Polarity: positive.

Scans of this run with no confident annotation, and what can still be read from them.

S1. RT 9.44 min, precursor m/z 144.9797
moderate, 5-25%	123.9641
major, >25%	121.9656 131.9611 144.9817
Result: Likely inorganic or metal-containing ion. This scan alone may not settle the call.

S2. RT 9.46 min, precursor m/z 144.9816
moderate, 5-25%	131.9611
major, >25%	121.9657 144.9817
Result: Likely inorganic or metal-containing ion.

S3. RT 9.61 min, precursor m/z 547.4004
minor, <5%	545.4075 165.0178 [C8H5O4+] 346.1626 307.1436
moderate, 5-25%	323.1502 306.1448 298.3441 194.0164 113.1317 [C8H17+] 211.0250 324.1612 544.3455
major, >25%	305.1388 [C17H21O5+] 193.0139
Result: Ion C33H55O6+, likely [M+H]+ of C33H54O6; structure open. Likely class: Benzene and substituted derivatives. This scan alone may not settle the call.
Possible structures for C33H54O6 [M+H]+ (probability): Tris(2-ethylhexyl)trimellitate, CCCCC(CC)COC(=O)c1ccc(C(=O)OCC(CC)CCCC)c(C(=O)OCC(CC)CCCC)c1 0.19 | tris(2-methylheptyl) benzene-1,2,4-tricarboxylate, CCCCCC(C)COC(=O)c1ccc(C(=O)OCC(C)CCCCC)c(C(=O)OCC(C)CCCCC)c1 0.12 | trioctyl benzene-1,2,4-tricarboxylate, CCCCCCCCOC(=O)c1ccc(C(=O)OCCCCCCCC)c(C(=O)OCCCCCCCC)c1 0.12 | CCCCCC(C)COC(=O)c1ccc(C(=O)OCCC(C)CCCC)c(C(=O)OCCCCC(C)CC)c1 0.05 | something else 0.52

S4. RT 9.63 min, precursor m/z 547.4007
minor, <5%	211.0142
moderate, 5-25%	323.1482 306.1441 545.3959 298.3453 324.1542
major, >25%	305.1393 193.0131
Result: Composition C33H55O6+; not identified further. This scan alone may not settle the call.

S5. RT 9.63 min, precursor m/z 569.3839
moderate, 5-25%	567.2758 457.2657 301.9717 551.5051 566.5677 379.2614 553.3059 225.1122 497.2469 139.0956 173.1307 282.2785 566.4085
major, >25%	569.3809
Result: Ion formula probably C33H54NaO6+. Another ion of the same compound would help confirm this.

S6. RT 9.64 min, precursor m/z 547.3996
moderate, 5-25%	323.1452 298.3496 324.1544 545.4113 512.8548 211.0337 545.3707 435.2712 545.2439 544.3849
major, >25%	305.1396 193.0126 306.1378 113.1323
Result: Composition C33H55O6+; not identified further. This scan alone may not settle the call.

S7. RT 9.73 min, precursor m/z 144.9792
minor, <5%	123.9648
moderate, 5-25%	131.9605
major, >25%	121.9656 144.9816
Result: Likely inorganic or metal-containing ion. This scan alone may not settle the call.

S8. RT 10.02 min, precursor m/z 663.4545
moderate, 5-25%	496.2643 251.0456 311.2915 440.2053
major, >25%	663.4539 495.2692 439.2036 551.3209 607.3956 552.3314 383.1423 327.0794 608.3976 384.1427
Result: Composition C42H64O4P+; not identified further. This scan alone may not settle the call.

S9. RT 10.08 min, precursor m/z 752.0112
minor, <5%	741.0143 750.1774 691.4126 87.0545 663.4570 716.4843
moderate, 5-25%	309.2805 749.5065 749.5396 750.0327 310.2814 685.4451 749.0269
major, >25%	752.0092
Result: By mass alone: 87.0545 C3H7N2O+. Formula: undetermined. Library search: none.

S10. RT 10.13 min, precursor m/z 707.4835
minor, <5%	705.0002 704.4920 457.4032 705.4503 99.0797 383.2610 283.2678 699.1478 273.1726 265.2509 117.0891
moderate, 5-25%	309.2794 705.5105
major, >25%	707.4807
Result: Formula: undetermined. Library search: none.

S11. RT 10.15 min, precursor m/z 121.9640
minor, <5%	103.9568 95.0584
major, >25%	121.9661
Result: Likely inorganic or metal-containing ion. This scan alone may not settle the call.

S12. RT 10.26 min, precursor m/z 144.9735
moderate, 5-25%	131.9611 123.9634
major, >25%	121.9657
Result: Likely inorganic or metal-containing ion.

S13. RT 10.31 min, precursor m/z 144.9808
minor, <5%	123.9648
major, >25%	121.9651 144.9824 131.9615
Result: Likely inorganic or metal-containing ion.

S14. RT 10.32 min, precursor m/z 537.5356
minor, <5%	151.0661 284.2938 [C18H38NO+] 305.1679 310.3115 489.8053 113.0581
moderate, 5-25%	281.2967 283.2859 535.3288 535.3600 300.2992
major, >25%	282.2791 [C18H36NO+] 537.5347 [C34H69N2O2+ (precursor)] 299.3097
Result: Tentatively N-[2-(hexadecanoylamino)ethyl]hexadecanamide, CCCCCCCCCCCCCCCC(=O)NCCNC(=O)CCCCCCCCCCCCCCC or a related isomer (C34H68N2O2, [M+H]+). Likely class: Fatty Acyls.
Possible structures for C34H68N2O2 [M+H]+ (probability): N-[2-(hexadecanoylamino)ethyl]hexadecanamide, CCCCCCCCCCCCCCCC(=O)NCCNC(=O)CCCCCCCCCCCCCCC 0.67 | something else 0.33

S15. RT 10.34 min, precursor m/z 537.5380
minor, <5%	211.0981 519.5485
moderate, 5-25%	281.2956 [C18H37N2+] 299.3073 535.3223
major, >25%	282.2795 [C18H36NO+] 537.5369 [C34H69N2O2+ (precursor)] 283.2780
Result: Tentatively N-[2-(hexadecanoylamino)ethyl]hexadecanamide, CCCCCCCCCCCCCCCC(=O)NCCNC(=O)CCCCCCCCCCCCCCC or a related isomer (C34H68N2O2, [M+H]+). This scan alone may not settle the call.
Possible structures for C34H68N2O2 [M+H]+ (probability): N-[2-(hexadecanoylamino)ethyl]hexadecanamide, CCCCCCCCCCCCCCCC(=O)NCCNC(=O)CCCCCCCCCCCCCCC 0.55 | something else 0.45

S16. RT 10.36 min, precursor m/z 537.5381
minor, <5%	535.3242
moderate, 5-25%	283.2843 281.2960 299.3089 300.3122
major, >25%	537.5352 [C34H69N2O2+ (precursor)] 282.2794 [C18H36NO+]
Result: Tentatively N-[2-(hexadecanoylamino)ethyl]hexadecanamide, CCCCCCCCCCCCCCCC(=O)NCCNC(=O)CCCCCCCCCCCCCCC or a related isomer (C34H68N2O2, [M+H]+). This scan alone may not settle the call.
Possible structures for C34H68N2O2 [M+H]+ (probability): N-[2-(hexadecanoylamino)ethyl]hexadecanamide, CCCCCCCCCCCCCCCC(=O)NCCNC(=O)CCCCCCCCCCCCCCC 0.52 | something else 0.48

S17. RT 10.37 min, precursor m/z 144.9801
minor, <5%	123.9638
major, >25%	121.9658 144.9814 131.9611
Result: Likely inorganic or metal-containing ion.

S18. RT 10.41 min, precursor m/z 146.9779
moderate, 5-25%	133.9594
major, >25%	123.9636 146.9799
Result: Likely inorganic or metal-containing ion.
